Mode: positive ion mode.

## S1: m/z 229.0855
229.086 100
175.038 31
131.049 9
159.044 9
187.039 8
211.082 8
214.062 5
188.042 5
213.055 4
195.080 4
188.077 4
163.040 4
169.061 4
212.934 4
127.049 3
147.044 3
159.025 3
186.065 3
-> Ion C14H13O3+, likely [M+H]+ of C14H12O3; structure open. Likely class: Coumarins and derivatives. Estimated probability 0.81. It comes off at 557 s.
Chance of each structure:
- Marmesin, CC(C)(O)C1Cc2cc3ccc(=O)oc3cc2O1 as [M+H-H2O]+, p=0.10
- 2-prop-1-en-2-yl-2,3-dihydrofuro[2,3-g]chromen-6-one, C=C(C)C1Cc2cc3oc(=O)ccc3cc2O1 as [M+H]+, p=0.09
- angenomalin, C=C(C)C1Cc2c(ccc3ccc(=O)oc23)O1 as [M+H]+, p=0.05
- something else, p=0.76
Fragment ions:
- 131.049: C9H7O+ (loss of C5H6O2)
- 147.044: C9H7O2+ (loss of C5H6O)
- 159.044: C10H7O2+ (loss of C4H6O)
- 163.040: C9H7O3+ (loss of C5H6)
- 175.038: C10H7O3+ (loss of C4H6)
- 187.039: C11H7O3+ (loss of C3H6)
- 213.055: C13H9O3+ (loss of CH4)
- 229.086: precursor

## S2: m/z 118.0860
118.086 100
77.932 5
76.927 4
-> Ion formula probably C5H12NO2+. It comes off at 558 s.

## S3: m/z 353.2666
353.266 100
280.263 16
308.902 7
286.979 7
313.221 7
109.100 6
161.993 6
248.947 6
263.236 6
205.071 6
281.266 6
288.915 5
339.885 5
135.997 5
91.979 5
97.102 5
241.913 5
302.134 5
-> The ion is C19H38NaO4+. Another ion of the same compound would help confirm this. It comes off at 560 s.

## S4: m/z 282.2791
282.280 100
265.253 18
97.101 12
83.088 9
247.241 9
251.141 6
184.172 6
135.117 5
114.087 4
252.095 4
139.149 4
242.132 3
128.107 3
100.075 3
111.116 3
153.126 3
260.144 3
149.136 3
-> Tentatively the lipid FA 18:1 amide (C18H35NO, [M+H]+). It comes off at 561 s.

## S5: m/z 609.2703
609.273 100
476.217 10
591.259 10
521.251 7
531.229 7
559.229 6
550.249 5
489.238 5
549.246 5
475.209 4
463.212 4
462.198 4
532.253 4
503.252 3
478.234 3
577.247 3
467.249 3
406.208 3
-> Ion formula probably C35H37N4O6+. Likely class: Tetrapyrroles and derivatives. Estimated probability 0.84. It comes off at 562 s.
Fragment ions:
- 463.212: C29H27N4O2+
- 531.229: C34H31N2O4+ (loss of CH6N2O2)
- 549.246: C33H33N4O4+ (loss of C2H4O2)
- 559.229: C34H31N4O4+ (loss of CH6O2)
- 577.247: C34H33N4O5+ (loss of CH4O)
- 591.259: C35H35N4O5+ (loss of H2O)
- 609.273: precursor

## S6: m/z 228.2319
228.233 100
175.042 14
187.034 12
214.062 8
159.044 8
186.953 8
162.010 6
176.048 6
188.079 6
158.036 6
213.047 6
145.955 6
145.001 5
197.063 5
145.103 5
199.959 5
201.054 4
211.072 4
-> Ion formula probably C14H30NO+. A better scan would help confirm this. It comes off at 565 s.

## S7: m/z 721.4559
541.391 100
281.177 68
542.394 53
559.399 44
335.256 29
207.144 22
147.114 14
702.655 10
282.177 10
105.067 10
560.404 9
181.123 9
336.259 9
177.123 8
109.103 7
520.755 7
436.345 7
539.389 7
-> Mass differences fit C6H10O5 to 559.399, C6H12O6 to 541.391. No confident formula. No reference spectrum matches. It comes off at 567 s.

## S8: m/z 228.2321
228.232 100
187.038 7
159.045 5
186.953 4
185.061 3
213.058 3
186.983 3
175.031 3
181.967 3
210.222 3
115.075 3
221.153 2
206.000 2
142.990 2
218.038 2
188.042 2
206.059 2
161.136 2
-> Ion formula probably C14H30NO+. A better scan would help confirm this. It comes off at 571 s.

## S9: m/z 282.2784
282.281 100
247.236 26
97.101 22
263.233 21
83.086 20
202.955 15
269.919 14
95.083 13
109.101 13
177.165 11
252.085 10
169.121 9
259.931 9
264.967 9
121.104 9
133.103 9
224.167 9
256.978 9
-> Ion formula probably C18H36NO+. It comes off at 573 s.

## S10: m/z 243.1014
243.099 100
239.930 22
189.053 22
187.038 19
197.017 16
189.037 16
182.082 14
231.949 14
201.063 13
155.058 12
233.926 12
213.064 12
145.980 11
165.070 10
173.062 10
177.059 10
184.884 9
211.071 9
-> Ion formula probably C15H15O3+. It comes off at 581 s.

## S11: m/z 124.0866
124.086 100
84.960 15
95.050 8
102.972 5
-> Ion formula probably C6H10N3+. It comes off at 584 s.

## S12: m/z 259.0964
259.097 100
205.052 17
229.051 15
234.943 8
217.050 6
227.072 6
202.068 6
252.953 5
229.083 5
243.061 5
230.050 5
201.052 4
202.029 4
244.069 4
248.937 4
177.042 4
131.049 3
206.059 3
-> The ion is C15H15O4+. It comes off at 585 s.

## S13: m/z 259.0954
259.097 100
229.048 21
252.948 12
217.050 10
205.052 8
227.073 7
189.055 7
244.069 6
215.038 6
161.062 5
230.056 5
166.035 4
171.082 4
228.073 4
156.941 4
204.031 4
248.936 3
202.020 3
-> Ion formula probably C15H15O4+. It comes off at 586 s.

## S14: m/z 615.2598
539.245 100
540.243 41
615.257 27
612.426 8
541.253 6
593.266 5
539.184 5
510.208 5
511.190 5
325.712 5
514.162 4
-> Ion formula probably C35H36N4NaO5+. Another ion of the same compound would help confirm this. Estimated probability 0.68. It comes off at 596 s.
Fragment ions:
- 510.208: C33H29NNaO3+
- 514.162: C31H25NNaO5+
- 615.257: precursor

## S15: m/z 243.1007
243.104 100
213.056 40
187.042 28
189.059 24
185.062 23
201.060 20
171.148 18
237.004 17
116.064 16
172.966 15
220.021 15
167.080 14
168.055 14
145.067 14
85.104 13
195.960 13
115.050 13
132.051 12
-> The ion is C15H15O3+. A better scan would help confirm this. It comes off at 597 s.

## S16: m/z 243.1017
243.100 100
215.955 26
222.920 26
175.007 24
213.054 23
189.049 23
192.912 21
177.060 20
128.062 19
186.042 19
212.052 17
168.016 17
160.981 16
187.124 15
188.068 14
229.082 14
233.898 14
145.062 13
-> The ion is C15H15O3+. A better scan would help confirm this. It comes off at 598 s.

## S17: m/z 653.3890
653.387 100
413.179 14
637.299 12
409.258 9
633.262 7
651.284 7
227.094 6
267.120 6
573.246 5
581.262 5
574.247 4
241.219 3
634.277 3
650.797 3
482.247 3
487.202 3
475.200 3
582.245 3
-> Ion formula probably C33H58NaO11+. A better scan would help confirm this. It comes off at 599 s.

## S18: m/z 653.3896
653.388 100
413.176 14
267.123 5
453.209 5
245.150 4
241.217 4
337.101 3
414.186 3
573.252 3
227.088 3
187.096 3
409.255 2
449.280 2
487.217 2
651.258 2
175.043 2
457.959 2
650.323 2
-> Ion C33H58NaO11+, likely [M+Na]+ of C33H58O11; structure open. A better scan would help confirm this. Estimated probability 0.76. It comes off at 601 s.
Fragment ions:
- 227.088: C9H16NaO5+
- 241.217: C15H29O2+
- 245.150: C14H22NaO2+
- 453.209: C21H34NaO9+
- 653.388: precursor

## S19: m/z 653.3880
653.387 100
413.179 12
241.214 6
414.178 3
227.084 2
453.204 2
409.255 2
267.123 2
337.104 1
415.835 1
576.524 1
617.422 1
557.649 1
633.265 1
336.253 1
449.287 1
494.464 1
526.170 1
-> Ion C33H58NaO11+, likely [M+Na]+ of C33H58O11; structure open. A better scan would help confirm this. Estimated probability 0.84. It comes off at 602 s.
Fragment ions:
- 241.214: C15H29O2+
- 267.123: C14H19O5+
- 653.387: precursor

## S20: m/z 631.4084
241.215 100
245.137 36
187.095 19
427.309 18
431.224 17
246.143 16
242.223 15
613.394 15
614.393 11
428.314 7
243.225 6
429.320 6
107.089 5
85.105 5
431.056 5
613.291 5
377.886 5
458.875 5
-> Ion C33H59O11+, likely [M+H]+ of C33H58O11; structure open. Another ion of the same compound would help confirm this. Estimated probability 0.72. It comes off at 602 s.
Fragment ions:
- 187.095: C9H15O4+
- 241.215: C15H29O2+
- 245.137: C12H21O5+
- 427.309: C24H43O6+
- 429.320: C24H45O6+
- 431.224: C21H35O9+
- 613.394: C33H57O10+ (loss of H2O)

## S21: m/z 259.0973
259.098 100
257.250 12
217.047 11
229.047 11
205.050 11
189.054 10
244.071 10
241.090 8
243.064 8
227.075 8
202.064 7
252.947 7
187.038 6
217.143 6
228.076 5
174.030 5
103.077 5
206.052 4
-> Ion formula probably C15H15O4+. It comes off at 606 s.

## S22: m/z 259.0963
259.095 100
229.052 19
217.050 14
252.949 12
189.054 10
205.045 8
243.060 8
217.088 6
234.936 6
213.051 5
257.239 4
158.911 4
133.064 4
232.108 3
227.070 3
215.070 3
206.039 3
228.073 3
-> Ion C15H15O4+, likely [M+H]+ of C15H14O4; structure open. It comes off at 607 s.

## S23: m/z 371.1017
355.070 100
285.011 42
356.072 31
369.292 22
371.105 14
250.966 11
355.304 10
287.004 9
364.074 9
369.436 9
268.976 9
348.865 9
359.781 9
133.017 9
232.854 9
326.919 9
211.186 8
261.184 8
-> Likely siloxane background ion. A better scan would help confirm this. Estimated probability 0.93. It comes off at 613 s.

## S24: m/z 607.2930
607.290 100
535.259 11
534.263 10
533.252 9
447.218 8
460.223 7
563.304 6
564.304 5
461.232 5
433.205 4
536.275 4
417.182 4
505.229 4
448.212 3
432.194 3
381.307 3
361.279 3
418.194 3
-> Ion C36H39N4O5+, likely [M+H]+ of C36H38N4O5; structure open. A better scan would help confirm this. Estimated probability 0.76. It comes off at 615 s.
Fragment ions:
- 418.194: C28H24N3O+
- 433.205: C28H25N4O+
- 448.212: C27H30NO5+
- 533.252: C33H33N4O3+ (loss of C3H6O2)
- 534.263: C35H36NO4+ (loss of CH3N3O)
- 535.259: C34H35N2O4+ (loss of C2H4N2O)
- 536.275: C35H38NO4+ (loss of CHN3O)
- 563.304: C35H39N4O3+ (loss of CO2)
- 607.290: precursor

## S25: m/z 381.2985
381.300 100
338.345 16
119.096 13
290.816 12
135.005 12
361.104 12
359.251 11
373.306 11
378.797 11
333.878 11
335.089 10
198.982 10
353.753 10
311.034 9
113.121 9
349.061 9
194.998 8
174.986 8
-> Ion formula probably C23H41O4+. A better scan would help confirm this. Some main peaks are unassigned, so the spectrum may be mixed. It comes off at 616 s.

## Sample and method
Species: Citrus sinensis
Mass spectrometer: maXis 4G
Preparation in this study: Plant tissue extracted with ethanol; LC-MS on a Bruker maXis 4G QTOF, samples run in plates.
Sample metadata: material: Leaf; genotype: rootstock: Sour Orange; hlb disease rating: 1; strain: Parson Brown; health: Non-Survivor
Data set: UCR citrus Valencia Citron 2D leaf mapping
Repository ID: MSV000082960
